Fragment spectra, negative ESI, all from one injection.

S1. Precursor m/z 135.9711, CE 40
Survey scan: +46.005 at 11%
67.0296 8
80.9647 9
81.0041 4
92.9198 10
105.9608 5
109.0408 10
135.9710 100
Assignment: Ion C2H2NO4S-, likely [M-H]- of C2H3NO4S; structure open. tR 9.0 min.

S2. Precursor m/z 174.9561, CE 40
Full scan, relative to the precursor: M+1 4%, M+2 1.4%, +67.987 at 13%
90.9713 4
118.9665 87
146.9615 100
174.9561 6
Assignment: Reads as calcium adduct ion (CaC3H3O6-). Confidence 0.89. tR 9.0 min.

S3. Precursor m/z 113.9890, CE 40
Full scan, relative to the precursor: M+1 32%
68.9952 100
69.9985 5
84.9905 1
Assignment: Likely Trifluoroacetic acid, O=C(O)C(F)(F)F (C2HF3O2, [M-H]-). Class: Carboxylic acids and derivatives. The selected precursor is its M+1 isotope peak. Confidence 0.77. tR 9.0 min.

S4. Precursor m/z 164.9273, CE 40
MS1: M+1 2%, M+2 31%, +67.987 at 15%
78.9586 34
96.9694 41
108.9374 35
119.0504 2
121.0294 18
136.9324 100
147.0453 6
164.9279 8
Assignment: Likely inorganic or metal-containing ion. Confidence 0.80. tR 9.0 min.

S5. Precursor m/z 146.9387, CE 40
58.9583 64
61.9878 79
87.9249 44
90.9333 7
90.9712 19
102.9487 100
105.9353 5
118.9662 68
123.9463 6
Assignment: Likely inorganic or metal-containing ion. Confidence 0.80. tR 9.0 min.

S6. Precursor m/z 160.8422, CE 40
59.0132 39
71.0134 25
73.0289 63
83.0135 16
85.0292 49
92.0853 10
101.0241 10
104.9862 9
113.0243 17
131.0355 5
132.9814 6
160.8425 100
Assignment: Formula: undetermined. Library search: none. The spectrum may be mixed. tR 9.1 min.

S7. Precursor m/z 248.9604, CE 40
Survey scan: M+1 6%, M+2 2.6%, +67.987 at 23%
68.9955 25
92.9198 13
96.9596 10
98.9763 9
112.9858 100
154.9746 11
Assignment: Likely inorganic or metal-containing ion. Confidence 0.80. tR 9.1 min.

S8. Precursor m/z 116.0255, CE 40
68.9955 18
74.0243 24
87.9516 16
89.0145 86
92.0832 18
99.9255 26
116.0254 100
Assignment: Ion C6H2N3-, likely [M-H]- of C6H3N3; structure open. tR 9.1 min.

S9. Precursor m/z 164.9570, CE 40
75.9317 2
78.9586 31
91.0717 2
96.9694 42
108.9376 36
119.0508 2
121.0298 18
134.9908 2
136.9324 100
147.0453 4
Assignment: Likely inorganic or metal-containing ion. Confidence 0.80. The spectrum may be mixed. tR 9.1 min.

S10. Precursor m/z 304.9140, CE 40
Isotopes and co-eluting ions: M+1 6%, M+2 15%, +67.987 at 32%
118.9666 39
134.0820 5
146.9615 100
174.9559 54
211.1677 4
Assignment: Likely inorganic or metal-containing ion. Confidence 0.80. tR 9.1 min.

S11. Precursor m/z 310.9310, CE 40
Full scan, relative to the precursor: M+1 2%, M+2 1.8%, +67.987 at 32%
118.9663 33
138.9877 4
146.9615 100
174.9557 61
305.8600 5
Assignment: Likely inorganic or metal-containing ion. This scan alone may not settle the call. Confidence 0.78. tR 9.1 min.

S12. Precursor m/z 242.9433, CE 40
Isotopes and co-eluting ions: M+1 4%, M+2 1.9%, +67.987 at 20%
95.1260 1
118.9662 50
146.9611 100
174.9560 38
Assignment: Likely inorganic or metal-containing ion. This scan alone may not settle the call. Confidence 0.78. tR 9.1 min.

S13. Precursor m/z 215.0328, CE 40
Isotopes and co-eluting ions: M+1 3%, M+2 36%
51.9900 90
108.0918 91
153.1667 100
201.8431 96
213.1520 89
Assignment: Tentative composition C5H12O7P-. Much of the strong signal is not assigned to this ion. tR 9.1 min.

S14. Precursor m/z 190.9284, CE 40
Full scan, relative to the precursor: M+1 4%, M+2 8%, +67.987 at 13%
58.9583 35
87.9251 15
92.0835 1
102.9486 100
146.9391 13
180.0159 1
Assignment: Likely inorganic or metal-containing ion. Confidence 0.80. tR 9.1 min.

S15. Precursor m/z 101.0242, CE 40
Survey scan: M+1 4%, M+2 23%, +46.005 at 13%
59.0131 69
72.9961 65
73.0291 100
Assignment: Tentative composition C4H5O3-. Confidence 0.83. tR 9.1 min.
Fragment ions: 73.0291 C3H5O2-; 59.0131 C2H3O2-

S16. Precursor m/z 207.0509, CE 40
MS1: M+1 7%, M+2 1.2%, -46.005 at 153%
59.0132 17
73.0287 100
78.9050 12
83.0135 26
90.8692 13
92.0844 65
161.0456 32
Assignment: Ion formula C7H11O7-; adduct and structure open. This scan alone may not settle the call. Confidence 0.98. tR 9.1 min.
Fragment ions: 161.0456 C6H9O5-; 83.0135 C4H3O2-; 73.0287 C3H5O2-; 59.0132 C2H3O2-

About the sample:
Sample origin: Canis lupus familiaris
Mass spectrometer: Thermo Q Exactive Orbitrap
Material: serum
This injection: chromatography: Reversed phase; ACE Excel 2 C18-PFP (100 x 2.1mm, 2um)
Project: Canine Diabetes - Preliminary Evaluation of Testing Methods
